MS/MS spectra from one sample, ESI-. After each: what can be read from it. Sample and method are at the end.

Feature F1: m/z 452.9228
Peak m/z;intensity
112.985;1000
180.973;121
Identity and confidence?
Probably not a sample metabolite as such: salt cluster ion, C7H7O14Na6-. Observed at 455 s. CE 30.

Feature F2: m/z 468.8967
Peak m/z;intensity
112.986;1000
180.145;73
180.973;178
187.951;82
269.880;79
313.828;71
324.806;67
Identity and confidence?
Likely inorganic or metal-containing ion. Observed at 459 s. CE 30.

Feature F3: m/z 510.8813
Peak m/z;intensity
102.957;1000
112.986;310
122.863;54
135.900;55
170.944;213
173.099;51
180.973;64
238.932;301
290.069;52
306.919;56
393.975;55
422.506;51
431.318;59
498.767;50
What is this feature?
Likely inorganic or metal-containing ion. Observed at 460 s. CE 30.

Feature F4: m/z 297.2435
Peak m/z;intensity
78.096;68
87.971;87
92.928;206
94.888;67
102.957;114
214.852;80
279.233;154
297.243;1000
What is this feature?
Tentative composition C18H33O3-. Observed at 458 s. CE 30.

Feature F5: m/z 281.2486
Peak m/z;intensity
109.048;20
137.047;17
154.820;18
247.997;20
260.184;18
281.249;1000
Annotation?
Composition C18H33O2-; not identified further. Observed at 457 s. CE 30.

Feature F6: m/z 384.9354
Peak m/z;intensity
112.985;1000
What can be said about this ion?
Probably not a sample metabolite as such: salt cluster ion, C6O6F9Na2-. Observed at 455 s. CE 30.

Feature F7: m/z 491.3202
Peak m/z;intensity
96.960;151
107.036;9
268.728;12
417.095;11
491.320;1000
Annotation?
[M-H]- of C29H48O4S; probably CCC(C=CC(C)C1CCC2C3CC=C4CC(OS(=O)(=O)O)CCC4(C)C3CCC12C)C(C)C or a near isomer. Likely class: Steroids and steroid derivatives. Observed at 457 s. CE 30.
Peaks:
- m/z 491.320 C29H47O4S- precursor
- m/z 107.036 C3H7O4-
- m/z 96.960 HO4S-
Ranked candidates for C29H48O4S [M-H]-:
- CCC(C=CC(C)C1CCC2C3CC=C4CC(OS(=O)(=O)O)CCC4(C)C3CCC12C)C(C)C (0.40)
- C=C(C)C(C)C(C)CC(C)C1CCC2C3CC=C4CC(OS(=O)(=O)O)CCC4(C)C3CCC12C (0.09)
- CC(C)C(CCC(C)C1CCC2C3CC=C4C5CC5(C)CCC4(C)C3CCC12C)OS(=O)(=O)O (0.08)
- Hymenosulfate, CC(=CC(C)C1CCC2C3CC=C4CC(OS(=O)(=O)O)CCC4(C)C3CCC12C)C(C)C(C)C (0.08)
- C=C(C)C(C)C=CC(C)C1CCC2(C)C3CCC4CC(OS(=O)(=O)O)CCC4(C)C3CCC12C (0.05)
- not listed (0.30)

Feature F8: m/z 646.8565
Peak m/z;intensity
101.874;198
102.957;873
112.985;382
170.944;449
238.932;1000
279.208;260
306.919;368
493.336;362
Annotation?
Likely inorganic or metal-containing ion. Observed at 461 s. CE 30.

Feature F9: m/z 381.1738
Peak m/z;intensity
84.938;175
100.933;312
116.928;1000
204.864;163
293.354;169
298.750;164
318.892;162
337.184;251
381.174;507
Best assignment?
Probably not a sample metabolite as such: chromium adduct ion, CrC18H33O5-. Observed at 459 s. CE 30.

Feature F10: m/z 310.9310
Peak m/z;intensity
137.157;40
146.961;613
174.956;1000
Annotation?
Likely inorganic or metal-containing ion. The spectrum may be mixed. Observed at 454 s. CE 30.

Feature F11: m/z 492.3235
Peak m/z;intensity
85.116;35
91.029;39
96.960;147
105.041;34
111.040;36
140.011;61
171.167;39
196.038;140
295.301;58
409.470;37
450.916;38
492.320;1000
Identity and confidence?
Tentative composition C29H47O4S-. What was isolated is the M+1 isotope of that ion. Observed at 457 s. CE 30.

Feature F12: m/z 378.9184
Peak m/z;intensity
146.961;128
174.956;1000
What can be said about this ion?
Likely inorganic or metal-containing ion. Observed at 460 s. CE 30.

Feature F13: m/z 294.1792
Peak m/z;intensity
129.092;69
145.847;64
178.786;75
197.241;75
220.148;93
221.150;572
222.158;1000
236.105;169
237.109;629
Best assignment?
Composition C17H25O4-; not identified further. What was isolated is the M+1 isotope of that ion. Observed at 455 s. CE 30.

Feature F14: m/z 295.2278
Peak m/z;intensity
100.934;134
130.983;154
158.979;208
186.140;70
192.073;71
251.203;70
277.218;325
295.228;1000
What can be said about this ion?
Composition C18H31O3-; not identified further. Observed at 455 s. CE 30.

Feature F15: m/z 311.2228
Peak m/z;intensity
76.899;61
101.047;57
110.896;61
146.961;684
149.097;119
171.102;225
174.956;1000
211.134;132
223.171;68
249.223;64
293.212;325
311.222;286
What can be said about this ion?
Tentative composition C18H31O4-. Much of the strong signal is not assigned to this ion. Observed at 457 s. CE 30.

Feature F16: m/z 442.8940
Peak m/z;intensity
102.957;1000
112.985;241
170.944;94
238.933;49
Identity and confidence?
Likely inorganic or metal-containing ion. Observed at 460 s. CE 30.

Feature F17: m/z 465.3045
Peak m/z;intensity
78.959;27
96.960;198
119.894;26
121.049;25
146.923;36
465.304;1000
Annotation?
[M-H]- of C27H46O4S; a weak lead is cholesterol sulfate, CC(C)CCCC(C)C1CCC2C3CC=C4CC(OS(=O)(=O)O)CCC4(C)C3CCC12C or something close to it. Likely class: Steroids and steroid derivatives. Observed at 458 s. CE 30.
Peaks:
- m/z 465.304 C27H45O4S- precursor
- m/z 96.960 HO4S-
Ranked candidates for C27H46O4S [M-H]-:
- cholesterol sulfate, CC(C)CCCC(C)C1CCC2C3CC=C4CC(OS(=O)(=O)O)CCC4(C)C3CCC12C (0.41)
- CC(CCC(C)(C)C)C1CCC2C3CC=C4CC(OS(=O)(=O)O)CCC4(C)C3CCC12C (0.07)
- CC(C)CCCC(C)C1CC2C3CC=C4CC(OS(=O)(=O)O)CCC4(C)C3CCC2(C)C1 (0.06)
- 5a-cholest-7-en-3b-ol sulfate, CC(C)CCCC(C)C1CCC2C3=CCC4CC(OS(=O)(=O)O)CCC4(C)C3CCC21C (0.04)
- not listed (0.42)

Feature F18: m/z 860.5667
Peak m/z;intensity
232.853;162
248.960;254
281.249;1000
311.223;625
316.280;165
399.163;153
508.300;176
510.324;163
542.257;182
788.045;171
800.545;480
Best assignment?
Tentatively the lipid PC 36:3;O2 (C44H82NO10P, [M+HCOO]-). Observed at 454 s. CE 30.
Peaks:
- m/z 800.545 C43H79NO10P- loss of C2H4O2
- m/z 311.223 C18H31O4-
- m/z 281.249 C18H33O2-

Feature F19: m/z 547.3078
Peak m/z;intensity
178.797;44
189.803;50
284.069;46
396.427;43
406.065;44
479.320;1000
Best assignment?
Tentative composition C29H48NaO6S-. Another ion of the same compound would help confirm this. Observed at 461 s. CE 30.
Peaks:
- m/z 479.320 C28H47O4S- loss of CHNaO2

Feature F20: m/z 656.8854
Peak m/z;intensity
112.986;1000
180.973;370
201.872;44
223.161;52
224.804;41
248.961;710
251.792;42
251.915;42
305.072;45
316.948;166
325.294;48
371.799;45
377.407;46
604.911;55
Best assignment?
Likely inorganic or metal-containing ion. Observed at 457 s. CE 30.

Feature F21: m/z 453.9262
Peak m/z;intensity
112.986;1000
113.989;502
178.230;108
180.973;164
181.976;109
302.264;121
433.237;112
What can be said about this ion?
Likely inorganic or metal-containing ion. Observed at 456 s. CE 30.

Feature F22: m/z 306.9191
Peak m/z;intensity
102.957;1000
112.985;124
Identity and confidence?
Likely inorganic or metal-containing ion. Observed at 461 s. CE 30.

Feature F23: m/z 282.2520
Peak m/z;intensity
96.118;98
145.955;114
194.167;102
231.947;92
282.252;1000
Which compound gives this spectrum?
Composition C18H33O2-; not identified further. What was isolated is the M+1 isotope of that ion. Observed at 458 s. CE 30.

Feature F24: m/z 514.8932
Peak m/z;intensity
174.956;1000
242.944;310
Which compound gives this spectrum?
Likely inorganic or metal-containing ion. This scan alone may not settle the call. Observed at 458 s. CE 30.

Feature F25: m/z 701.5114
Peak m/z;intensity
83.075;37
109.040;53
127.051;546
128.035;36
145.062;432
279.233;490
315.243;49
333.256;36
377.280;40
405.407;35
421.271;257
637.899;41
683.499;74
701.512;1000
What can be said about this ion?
Tentative composition C41H69N2O7-. Observed at 455 s. CE 30.
Peaks:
- m/z 701.512 C41H69N2O7- precursor
- m/z 683.499 C41H67N2O6- loss of H2O
- m/z 421.271 C23H37N2O5-
- m/z 377.280 C22H37N2O3-
- m/z 333.256 C20H33N2O2-
- m/z 279.233 C18H31O2-
- m/z 145.062 C5H9N2O3-
- m/z 128.035 C5H6NO3-
- m/z 127.051 C5H7N2O2-
- m/z 109.040 C5H5N2O-

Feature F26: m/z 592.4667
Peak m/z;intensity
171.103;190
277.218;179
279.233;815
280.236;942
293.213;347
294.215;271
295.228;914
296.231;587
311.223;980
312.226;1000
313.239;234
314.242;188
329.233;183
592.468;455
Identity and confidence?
C36H63O6-; most likely C36H64O6 as [M-H]-. No structure assigned. What was isolated is the M+1 isotope of that ion. Observed at 459 s. CE 30.

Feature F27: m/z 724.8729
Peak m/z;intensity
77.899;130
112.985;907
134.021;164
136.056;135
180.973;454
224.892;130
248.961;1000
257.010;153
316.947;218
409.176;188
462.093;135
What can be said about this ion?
Probably not a sample metabolite as such: salt cluster ion, C11H7O18F6Na8-. Observed at 461 s. CE 30.

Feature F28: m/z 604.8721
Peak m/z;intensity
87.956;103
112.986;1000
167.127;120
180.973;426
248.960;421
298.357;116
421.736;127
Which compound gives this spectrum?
Likely inorganic or metal-containing ion. Observed at 459 s. CE 30.

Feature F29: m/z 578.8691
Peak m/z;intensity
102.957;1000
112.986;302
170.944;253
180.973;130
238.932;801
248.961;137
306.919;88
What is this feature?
Likely inorganic or metal-containing ion. Observed at 456 s. CE 30.

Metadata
Sample origin: Helicoverpa armigera
Mass spectrometer: Thermo Fusion Tribrid Orbitrap
Run details: medium: artificial diet; treatment: artificial diet (control); method: negative mode; material: whole larvae; time: mid response (12-24 h); chromatography: Reversed phase; ACQUITY UPLC HSS T3 (100 x 2.1mm,1.8um)
Project: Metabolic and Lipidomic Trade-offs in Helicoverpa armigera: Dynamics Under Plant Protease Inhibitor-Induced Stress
